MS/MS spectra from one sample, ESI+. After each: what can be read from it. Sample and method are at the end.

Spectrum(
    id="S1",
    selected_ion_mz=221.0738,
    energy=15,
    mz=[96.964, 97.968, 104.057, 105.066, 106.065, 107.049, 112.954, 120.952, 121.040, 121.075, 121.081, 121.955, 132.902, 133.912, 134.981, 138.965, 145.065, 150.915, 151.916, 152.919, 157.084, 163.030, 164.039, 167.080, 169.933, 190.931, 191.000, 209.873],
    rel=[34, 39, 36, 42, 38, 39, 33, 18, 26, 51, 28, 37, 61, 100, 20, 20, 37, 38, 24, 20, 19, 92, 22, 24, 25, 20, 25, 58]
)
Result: Unassigned. Elutes at 3.3 min.

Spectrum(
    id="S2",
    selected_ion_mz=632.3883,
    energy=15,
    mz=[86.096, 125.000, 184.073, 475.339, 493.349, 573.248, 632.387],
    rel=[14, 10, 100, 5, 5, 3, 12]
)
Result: A weak lead: PC 24:3;O, C32H58NO9P, [M+H]+. Elutes at 9.5 min.
Peak formulas, by exact mass: 86.096 C5H12N+; 125.000 C2H6O4P+; 184.073 C5H15NO4P+; 632.387 C32H59NO9P+ precursor

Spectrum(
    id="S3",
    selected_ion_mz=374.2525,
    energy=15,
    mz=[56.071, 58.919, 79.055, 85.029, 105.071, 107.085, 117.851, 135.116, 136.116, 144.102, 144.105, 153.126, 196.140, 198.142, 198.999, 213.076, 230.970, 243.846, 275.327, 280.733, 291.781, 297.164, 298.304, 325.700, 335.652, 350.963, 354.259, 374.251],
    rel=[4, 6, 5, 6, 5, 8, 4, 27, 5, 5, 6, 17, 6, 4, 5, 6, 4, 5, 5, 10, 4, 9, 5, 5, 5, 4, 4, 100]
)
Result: Unassigned. Elutes at 6.0 min.

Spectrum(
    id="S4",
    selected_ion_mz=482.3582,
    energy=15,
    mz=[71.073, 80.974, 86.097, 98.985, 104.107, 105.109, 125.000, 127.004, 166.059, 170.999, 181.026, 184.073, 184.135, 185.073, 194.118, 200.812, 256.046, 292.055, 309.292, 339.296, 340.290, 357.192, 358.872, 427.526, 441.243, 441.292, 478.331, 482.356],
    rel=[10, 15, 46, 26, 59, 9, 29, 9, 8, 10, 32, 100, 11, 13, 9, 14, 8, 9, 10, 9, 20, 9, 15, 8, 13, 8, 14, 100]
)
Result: Candidate ion formulas, none certain: C24H53NO6P+ (score 0.52, explains 60%). The first would be C24H52NO6P as [M+H]+. If C24H53NO6P+: main product ions: 194.118 C11H16NO2+, 184.073 C5H15NO4P+, 181.026 C5H10O5P+, 125.000 C2H6O4P+, 104.107 C5H14NO+, 98.985 H4O4P+, 86.097 C5H12N+, 80.974 H2O3P+. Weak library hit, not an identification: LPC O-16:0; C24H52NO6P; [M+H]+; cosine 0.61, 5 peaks. Elutes at 9.2 min.

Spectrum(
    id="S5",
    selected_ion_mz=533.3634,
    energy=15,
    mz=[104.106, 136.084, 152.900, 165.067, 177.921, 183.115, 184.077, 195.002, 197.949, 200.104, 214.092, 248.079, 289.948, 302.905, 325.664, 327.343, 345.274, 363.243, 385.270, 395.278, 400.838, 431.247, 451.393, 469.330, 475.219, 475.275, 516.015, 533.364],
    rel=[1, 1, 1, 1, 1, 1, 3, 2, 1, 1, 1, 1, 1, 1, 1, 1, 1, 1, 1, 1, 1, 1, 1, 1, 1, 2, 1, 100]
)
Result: No confident match or formula. Elutes at 8.9 min.

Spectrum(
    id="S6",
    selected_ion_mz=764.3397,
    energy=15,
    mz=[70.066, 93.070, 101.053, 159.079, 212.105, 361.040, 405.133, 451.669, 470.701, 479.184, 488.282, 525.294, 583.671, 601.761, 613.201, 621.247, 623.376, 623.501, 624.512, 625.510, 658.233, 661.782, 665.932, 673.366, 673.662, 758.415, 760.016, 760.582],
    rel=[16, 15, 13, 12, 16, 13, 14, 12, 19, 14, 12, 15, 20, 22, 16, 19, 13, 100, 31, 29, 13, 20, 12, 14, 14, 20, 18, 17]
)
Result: No annotation. The spectrum may be mixed. Elutes at 5.9 min.

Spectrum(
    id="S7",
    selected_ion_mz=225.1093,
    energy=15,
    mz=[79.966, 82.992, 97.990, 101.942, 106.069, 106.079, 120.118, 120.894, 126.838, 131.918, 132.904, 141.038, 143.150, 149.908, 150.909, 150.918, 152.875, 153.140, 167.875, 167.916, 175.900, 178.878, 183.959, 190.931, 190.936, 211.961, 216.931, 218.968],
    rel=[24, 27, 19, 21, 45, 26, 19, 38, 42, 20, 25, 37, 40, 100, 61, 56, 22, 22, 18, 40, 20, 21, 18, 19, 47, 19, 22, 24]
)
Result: No annotation. Elutes at 2.8 min.

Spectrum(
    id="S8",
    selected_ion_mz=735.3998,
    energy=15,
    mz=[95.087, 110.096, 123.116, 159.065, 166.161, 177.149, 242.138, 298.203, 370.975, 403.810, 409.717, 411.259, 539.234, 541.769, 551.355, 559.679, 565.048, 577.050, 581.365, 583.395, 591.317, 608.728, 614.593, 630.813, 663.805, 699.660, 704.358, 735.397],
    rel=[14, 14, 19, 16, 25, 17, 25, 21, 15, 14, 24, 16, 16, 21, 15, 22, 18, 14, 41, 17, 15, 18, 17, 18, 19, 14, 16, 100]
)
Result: Not annotated. Elutes at 3.1 min.

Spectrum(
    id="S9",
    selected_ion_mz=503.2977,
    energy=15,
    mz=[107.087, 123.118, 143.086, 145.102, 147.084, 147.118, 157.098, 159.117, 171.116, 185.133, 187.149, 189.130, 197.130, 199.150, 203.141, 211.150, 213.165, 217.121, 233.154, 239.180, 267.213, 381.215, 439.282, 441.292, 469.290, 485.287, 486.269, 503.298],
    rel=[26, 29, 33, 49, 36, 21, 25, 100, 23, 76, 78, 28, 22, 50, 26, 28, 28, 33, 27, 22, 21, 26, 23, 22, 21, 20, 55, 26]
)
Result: Best ion formula, uncertain: C29H43O7+. A better scan would help confirm this. Elutes at 6.9 min.

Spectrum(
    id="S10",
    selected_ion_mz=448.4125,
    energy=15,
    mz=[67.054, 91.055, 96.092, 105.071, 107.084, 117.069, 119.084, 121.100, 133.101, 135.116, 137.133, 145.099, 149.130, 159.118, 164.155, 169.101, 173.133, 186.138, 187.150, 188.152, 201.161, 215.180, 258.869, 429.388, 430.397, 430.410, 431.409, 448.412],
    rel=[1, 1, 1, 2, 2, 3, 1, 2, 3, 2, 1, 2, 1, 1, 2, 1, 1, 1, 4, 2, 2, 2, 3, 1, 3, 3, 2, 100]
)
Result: Unassigned. Elutes at 7.0 min.

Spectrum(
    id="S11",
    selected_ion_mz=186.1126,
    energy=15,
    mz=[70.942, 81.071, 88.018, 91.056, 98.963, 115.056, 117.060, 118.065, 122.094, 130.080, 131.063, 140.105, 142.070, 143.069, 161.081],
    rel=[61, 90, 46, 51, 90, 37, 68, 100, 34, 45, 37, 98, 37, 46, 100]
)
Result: Best ion formula, uncertain: C9H16NO3+. A better scan would help confirm this. Some main peaks are unassigned, so the spectrum may be mixed. Elutes at 3.1 min.

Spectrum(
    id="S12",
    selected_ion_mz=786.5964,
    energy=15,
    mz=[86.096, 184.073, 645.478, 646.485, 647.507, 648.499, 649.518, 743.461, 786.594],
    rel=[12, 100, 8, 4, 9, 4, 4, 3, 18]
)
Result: The ion is C44H85NO8P+. Class: Glycerophospholipids. A better scan would help confirm this. The spectrum may be mixed. Elutes at 6.5 min.
Peak formulas, by exact mass: 86.096 C5H12N+; 184.073 C5H15NO4P+; 646.485 C35H69NO7P+; 648.499 C35H71NO7P+; 786.594 C44H85NO8P+ precursor

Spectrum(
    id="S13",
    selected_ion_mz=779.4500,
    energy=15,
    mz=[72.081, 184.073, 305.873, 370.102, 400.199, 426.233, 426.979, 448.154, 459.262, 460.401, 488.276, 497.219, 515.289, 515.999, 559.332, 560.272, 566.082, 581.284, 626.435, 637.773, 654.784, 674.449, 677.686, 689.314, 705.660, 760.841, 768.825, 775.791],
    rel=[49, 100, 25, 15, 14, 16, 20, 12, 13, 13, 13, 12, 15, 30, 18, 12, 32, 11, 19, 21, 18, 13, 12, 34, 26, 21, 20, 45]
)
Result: Unknown. The spectrum may be mixed. Elutes at 5.9 min.

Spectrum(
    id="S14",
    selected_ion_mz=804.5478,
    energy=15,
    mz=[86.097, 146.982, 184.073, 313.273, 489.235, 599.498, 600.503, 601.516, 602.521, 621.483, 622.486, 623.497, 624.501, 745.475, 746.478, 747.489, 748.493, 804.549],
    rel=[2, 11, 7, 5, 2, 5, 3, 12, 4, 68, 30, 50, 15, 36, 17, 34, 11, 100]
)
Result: A weak lead: PC 36:4, C44H80NO8P, [M+Na]+. Elutes at 9.9 min.
Peak formulas, by exact mass: 146.982 C2H5NaO4P+; 313.273 C19H37O3+; 601.516 C37H70NaO4+; 804.549 C44H80NNaO8P+ precursor

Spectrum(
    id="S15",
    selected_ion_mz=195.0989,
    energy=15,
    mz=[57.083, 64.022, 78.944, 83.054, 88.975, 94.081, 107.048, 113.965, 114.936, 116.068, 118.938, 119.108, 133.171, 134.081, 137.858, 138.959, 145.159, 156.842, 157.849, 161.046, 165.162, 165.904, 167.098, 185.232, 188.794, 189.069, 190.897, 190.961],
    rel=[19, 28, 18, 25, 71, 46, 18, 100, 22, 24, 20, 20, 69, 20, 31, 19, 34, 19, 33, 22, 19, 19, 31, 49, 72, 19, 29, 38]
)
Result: Unknown. Elutes at 5.0 min.

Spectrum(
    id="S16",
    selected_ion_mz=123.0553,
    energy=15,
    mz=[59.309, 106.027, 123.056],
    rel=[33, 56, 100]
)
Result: The ion is C6H7N2O+. A better scan would help confirm this. Elutes at 5.0 min.

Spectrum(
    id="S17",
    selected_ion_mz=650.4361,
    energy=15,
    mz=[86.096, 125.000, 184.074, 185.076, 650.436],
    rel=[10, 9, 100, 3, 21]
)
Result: A weak lead: PC 25:1;O, C33H65NO9P, [M]+. Elutes at 9.7 min.
Peak formulas, by exact mass: 86.096 C5H12N+; 125.000 C2H6O4P+; 184.074 C5H15NO4P+; 650.436 C33H65NO9P+ precursor

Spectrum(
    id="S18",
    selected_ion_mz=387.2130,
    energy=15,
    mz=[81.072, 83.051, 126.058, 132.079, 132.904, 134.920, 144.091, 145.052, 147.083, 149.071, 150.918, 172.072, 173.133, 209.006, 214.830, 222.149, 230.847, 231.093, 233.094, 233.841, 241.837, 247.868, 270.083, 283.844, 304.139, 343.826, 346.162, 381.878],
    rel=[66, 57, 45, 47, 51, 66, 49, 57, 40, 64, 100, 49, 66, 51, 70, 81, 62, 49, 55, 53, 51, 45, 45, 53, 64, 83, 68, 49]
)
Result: Best ion formula, uncertain: C21H32NaO5+. This ion alone may not settle the call. Some main peaks are unassigned, so the spectrum may be mixed. Elutes at 2.7 min.

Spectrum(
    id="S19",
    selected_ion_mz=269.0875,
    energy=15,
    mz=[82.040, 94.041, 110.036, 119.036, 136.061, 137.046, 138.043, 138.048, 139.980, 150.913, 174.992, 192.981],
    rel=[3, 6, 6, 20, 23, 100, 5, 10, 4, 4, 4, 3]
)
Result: [M+H]+ of C10H12N4O5, probably Inosine, O=c1nc[nH]c2c1ncn2C1OC(CO)C(O)C1O. Class: Purine nucleosides. Elutes at 1.6 min.
Possible structures for C10H12N4O5 [M+H]+ (probability): Inosine, O=c1nc[nH]c2c1ncn2C1OC(CO)C(O)C1O 0.86; none of these 0.14
Peak formulas, by exact mass: 94.041 C4H4N3+; 119.036 C5H3N4+; 136.061 C4H10NO4+; 137.046 C5H5N4O+

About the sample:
MS platform: Waters SYNAPT G2-S
